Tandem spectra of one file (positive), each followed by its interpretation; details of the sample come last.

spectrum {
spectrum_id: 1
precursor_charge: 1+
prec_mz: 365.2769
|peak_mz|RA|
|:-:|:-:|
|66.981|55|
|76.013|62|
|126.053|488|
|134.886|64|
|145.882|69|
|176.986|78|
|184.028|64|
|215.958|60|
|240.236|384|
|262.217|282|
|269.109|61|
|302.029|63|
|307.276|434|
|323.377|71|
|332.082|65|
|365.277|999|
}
Tentatively Lauramidopropyl betaine, CCCCCCCCCCCC(=O)NCCC[N+](C)(C)CC(=O)[O-] or a related isomer (C19H38N2O3, [M+Na]+). This ion alone may not settle the call. Retention 10.6 min.
Assigned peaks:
- 365.277 = C19H38N2NaO3+ (precursor)
- 307.276 = C19H35N2O+ loss of H3NaO2
- 126.053 = C4H9NNaO2+

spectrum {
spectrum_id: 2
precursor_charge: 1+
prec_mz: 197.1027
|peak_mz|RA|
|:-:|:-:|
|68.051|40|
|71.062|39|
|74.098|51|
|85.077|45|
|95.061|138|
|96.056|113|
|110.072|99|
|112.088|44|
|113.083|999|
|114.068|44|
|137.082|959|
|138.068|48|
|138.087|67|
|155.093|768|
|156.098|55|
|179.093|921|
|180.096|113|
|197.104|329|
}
Likely formula C8H12N4O2 ([M+H]+, ion C8H13N4O2+). Retention 12.0 min.
Assigned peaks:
- 197.104 = C8H13N4O2+ (precursor)
- 179.093 = C8H11N4O+ loss of H2O
- 155.093 = C6H11N4O+ loss of C2H2O
- 138.068 = C6H8N3O+ loss of C2H5NO
- 137.082 = C6H9N4+ loss of C2H4O2
- 113.083 = C4H9N4+ loss of C4H4O2
- 112.088 = C5H10N3+ loss of C3H3NO2
- 110.072 = C5H8N3+ loss of C3H5NO2
- 96.056 = C4H6N3+
- 95.061 = C5H7N2+
- 85.077 = C4H9N2+
- 68.051 = C4H6N+

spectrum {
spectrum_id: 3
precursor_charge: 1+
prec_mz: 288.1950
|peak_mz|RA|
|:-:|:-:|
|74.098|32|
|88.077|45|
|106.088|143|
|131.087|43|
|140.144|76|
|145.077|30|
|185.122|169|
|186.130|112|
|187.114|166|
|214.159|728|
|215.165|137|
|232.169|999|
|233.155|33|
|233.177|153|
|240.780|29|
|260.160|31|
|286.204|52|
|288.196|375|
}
Ion formula probably C18H26NO2+. Retention 11.8 min.
Assigned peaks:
- 288.196 = C18H26NO2+ (precursor)
- 232.169 = C15H22NO+ loss of C3H4O
- 214.159 = C15H20N+ loss of C3H6O2
- 187.114 = C13H15O+
- 186.130 = C13H16N+
- 140.144 = C9H18N+
- 131.087 = C10H11+
- 106.088 = C4H12NO2+
- 88.077 = C4H10NO+

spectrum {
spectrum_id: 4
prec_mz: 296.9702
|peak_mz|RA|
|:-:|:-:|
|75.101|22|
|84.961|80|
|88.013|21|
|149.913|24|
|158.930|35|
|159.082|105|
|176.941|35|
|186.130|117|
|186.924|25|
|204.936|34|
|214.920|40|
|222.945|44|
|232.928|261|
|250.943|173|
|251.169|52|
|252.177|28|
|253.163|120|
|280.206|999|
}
Likely inorganic or metal-containing ion. A better scan would help confirm this. Retention 10.0 min.

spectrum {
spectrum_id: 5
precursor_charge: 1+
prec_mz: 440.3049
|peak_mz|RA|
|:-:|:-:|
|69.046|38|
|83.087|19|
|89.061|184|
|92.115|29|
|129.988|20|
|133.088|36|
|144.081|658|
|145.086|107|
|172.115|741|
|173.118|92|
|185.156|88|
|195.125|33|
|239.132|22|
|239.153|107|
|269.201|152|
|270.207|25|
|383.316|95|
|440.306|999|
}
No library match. Formula: undetermined. Low-mass fragments fit 89.061 C4H9O2+, 69.046 C3H5N2+. Possible markers: 89.061 (polyethylene glycol unit). Retention 11.6 min.

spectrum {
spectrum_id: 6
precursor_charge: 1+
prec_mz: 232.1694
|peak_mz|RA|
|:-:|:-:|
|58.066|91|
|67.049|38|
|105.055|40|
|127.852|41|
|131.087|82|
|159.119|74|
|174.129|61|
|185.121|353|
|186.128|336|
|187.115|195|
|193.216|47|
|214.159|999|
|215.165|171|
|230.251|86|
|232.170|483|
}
Likely Indanyl-N-ethylbuphedrone, CCNC(CC)C(=O)c1ccc2c(c1)CCC2 (C15H21NO, [M+H]+). Retention 11.3 min.
Ranked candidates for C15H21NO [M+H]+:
- Indanyl-N-ethylbuphedrone, CCNC(CC)C(=O)c1ccc2c(c1)CCC2, p=0.71
- not listed, p=0.29
Assigned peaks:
- 232.170 = C15H22NO+ (precursor)
- 214.159 = C15H20N+ loss of H2O
- 186.128 = C13H16N+ loss of C2H6O
- 174.129 = C12H16N+ loss of C3H6O
- 159.119 = C12H15+ loss of C3H7NO
- 131.087 = C10H11+
- 58.066 = C3H8N+

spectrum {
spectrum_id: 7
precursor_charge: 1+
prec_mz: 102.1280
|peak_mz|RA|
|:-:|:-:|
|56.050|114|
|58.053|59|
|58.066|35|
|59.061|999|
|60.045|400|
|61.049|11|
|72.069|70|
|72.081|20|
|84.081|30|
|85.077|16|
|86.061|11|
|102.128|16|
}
Ion formula C6H16N+; adduct and structure open. Some main peaks are unassigned, so the spectrum may be mixed. Retention 12.0 min.

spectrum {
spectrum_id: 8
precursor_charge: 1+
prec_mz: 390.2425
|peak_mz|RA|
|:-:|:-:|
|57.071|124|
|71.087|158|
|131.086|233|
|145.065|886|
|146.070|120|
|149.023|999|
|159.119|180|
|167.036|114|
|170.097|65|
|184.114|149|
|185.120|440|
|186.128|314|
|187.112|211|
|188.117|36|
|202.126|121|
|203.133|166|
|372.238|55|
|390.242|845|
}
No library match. Tentative formulas, best first: C18H36N3O4S+ (95% of fragment height). Low-mass fragments fit 170.097 C12H12N+, 71.087 C5H11+, 57.071 C4H9+. Retention 11.5 min.

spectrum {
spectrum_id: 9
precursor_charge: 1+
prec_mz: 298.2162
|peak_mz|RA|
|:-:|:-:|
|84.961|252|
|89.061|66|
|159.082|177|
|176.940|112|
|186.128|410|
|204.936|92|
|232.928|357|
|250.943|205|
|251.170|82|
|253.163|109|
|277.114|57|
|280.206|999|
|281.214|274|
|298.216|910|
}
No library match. Formula: undetermined. Precursor loses H2O to 280.206. Low-mass fragments fit 89.061 C4H9O2+. Retention 9.9 min.

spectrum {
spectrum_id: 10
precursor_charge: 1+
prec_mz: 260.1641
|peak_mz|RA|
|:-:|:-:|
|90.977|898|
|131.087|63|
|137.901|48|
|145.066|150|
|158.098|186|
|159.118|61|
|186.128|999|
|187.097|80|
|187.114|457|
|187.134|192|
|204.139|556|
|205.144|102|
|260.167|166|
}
Likely formula C16H21NO2 ([M+H]+, ion C16H22NO2+). Retention 10.9 min.
Ranked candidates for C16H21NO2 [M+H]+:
- Ramelteon, CCC(=O)NCCC1CCc2ccc3c(c21)CCO3, p=0.15
- CCC(=O)OCCC=CC=CC1=NC(C)C=CC=C1, p=0.04
- not listed, p=0.81
Assigned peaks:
- 260.167 = C16H22NO2+ (precursor)
- 204.139 = C13H18NO+ loss of C3H4O
- 186.128 = C13H16N+ loss of C3H6O2
- 159.118 = C12H15+
- 158.098 = C11H12N+
- 145.066 = C10H9O+
- 131.087 = C10H11+

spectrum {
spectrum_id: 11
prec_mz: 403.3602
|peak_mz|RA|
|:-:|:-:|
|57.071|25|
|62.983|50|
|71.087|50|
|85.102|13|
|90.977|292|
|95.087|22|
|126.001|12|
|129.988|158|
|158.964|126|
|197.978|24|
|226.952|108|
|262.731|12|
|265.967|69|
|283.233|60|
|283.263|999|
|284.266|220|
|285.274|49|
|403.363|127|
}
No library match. Tentative formulas, best first: C27H47O2+ (35% of fragment height). Retention 11.8 min.

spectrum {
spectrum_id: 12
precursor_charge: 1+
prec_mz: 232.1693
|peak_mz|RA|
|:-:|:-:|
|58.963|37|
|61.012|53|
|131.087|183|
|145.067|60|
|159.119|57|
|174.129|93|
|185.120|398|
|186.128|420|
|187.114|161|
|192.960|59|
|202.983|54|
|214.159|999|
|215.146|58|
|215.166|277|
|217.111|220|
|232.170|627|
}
Likely Indanyl-N-ethylbuphedrone, CCNC(CC)C(=O)c1ccc2c(c1)CCC2 (C15H21NO, [M+H]+). Retention 10.6 min.
Ranked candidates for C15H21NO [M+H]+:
- Indanyl-N-ethylbuphedrone, CCNC(CC)C(=O)c1ccc2c(c1)CCC2, p=0.71
- not listed, p=0.29
Assigned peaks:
- 232.170 = C15H22NO+ (precursor)
- 214.159 = C15H20N+ loss of H2O
- 187.114 = C13H15O+ loss of C2H7N
- 186.128 = C13H16N+ loss of C2H6O
- 174.129 = C12H16N+ loss of C3H6O
- 159.119 = C12H15+ loss of C3H7NO
- 131.087 = C10H11+

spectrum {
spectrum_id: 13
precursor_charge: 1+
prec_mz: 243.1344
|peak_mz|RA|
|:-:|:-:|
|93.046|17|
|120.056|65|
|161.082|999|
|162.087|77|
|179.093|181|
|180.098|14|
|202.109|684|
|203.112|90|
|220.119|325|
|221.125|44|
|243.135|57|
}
Ion formula probably C12H15N6+. This ion alone may not settle the call. Retention 12.3 min.
Assigned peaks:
- 243.135 = C12H15N6+ (precursor)
- 202.109 = C10H12N5+ loss of C2H3N
- 161.082 = C8H9N4+ loss of C4H6N2
- 120.056 = C6H6N3+

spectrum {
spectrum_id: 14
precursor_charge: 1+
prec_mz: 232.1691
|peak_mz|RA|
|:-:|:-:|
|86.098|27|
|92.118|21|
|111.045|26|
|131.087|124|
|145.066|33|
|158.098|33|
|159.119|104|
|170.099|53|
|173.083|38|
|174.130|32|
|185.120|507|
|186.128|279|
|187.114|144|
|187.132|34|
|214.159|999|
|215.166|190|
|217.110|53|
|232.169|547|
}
Likely Indanyl-N-ethylbuphedrone, CCNC(CC)C(=O)c1ccc2c(c1)CCC2 (C15H21NO, [M+H]+). Retention 9.1 min.
Ranked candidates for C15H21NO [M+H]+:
- Indanyl-N-ethylbuphedrone, CCNC(CC)C(=O)c1ccc2c(c1)CCC2, p=0.72
- not listed, p=0.28
Assigned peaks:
- 232.169 = C15H22NO+ (precursor)
- 214.159 = C15H20N+ loss of H2O
- 186.128 = C13H16N+ loss of C2H6O
- 170.099 = C12H12N+ loss of C3H10O
- 131.087 = C10H11+

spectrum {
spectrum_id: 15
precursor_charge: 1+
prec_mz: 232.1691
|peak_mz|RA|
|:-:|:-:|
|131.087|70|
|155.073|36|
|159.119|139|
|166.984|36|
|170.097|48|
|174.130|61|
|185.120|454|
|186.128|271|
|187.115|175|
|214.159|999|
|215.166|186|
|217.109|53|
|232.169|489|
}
Likely Indanyl-N-ethylbuphedrone, CCNC(CC)C(=O)c1ccc2c(c1)CCC2 (C15H21NO, [M+H]+). Retention 9.8 min.
Ranked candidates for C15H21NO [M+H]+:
- Indanyl-N-ethylbuphedrone, CCNC(CC)C(=O)c1ccc2c(c1)CCC2, p=0.72
- not listed, p=0.28
Assigned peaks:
- 232.169 = C15H22NO+ (precursor)
- 214.159 = C15H20N+ loss of H2O
- 186.128 = C13H16N+ loss of C2H6O
- 174.130 = C12H16N+ loss of C3H6O
- 170.097 = C12H12N+ loss of C3H10O
- 159.119 = C12H15+ loss of C3H7NO
- 131.087 = C10H11+

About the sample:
Species named by the depositors: Law enforcement seizures, Powder
Extract: methanol
Material: seized new psychoactive substance powder dissolved in methanol
Study: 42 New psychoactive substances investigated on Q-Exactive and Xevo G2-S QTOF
